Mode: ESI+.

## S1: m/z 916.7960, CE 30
105.069 / 28 C8H9+
107.085 / 36 C8H11+
109.101 / 30 C8H13+
117.069 / 27 C9H9+
119.085 / 36 C9H11+
121.101 / 39 C9H13+
131.085 / 42 C10H11+
133.101 / 28 C10H13+
135.117 / 27 C10H15+
145.101 / 27 C11H13+
173.133 / 24 C13H17+
201.164 / 37 C15H21+
337.272 / 25 C21H37O3+
597.488 / 100
ID: Ion formula probably C57H106NO7+. The spectrum may be mixed. Retention 19.9 min.

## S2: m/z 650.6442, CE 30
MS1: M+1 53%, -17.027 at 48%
83.086 / 62 C6H11+
88.112 / 100 C5H14N+
102.128 / 83 C6H16N+
116.988 / 53
328.144 / 66
ID: Ion formula probably C42H84NO3+. A better scan would help confirm this. Retention 19.9 min.

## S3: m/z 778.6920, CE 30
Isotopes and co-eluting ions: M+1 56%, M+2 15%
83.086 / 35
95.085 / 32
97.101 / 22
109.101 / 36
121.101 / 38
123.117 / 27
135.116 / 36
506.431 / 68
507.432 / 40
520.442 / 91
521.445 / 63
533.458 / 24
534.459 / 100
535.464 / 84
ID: Composition C48H92NO6+; not identified further. Retention 19.9 min.

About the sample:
Organism or sample type: Caenorhabditis elegans
Acquired on: Thermo Orbitrap ID-X Tribrid
Study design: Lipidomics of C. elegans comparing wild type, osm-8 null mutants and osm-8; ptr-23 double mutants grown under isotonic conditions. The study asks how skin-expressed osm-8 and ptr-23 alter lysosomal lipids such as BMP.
Medium: NGM plates with OP50, 51 mM NaCl
Genotype: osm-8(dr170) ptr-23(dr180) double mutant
Time: day 1 adult
Material: whole worms (day 1 adults)
Method: positive mode lipidomics, C18
Data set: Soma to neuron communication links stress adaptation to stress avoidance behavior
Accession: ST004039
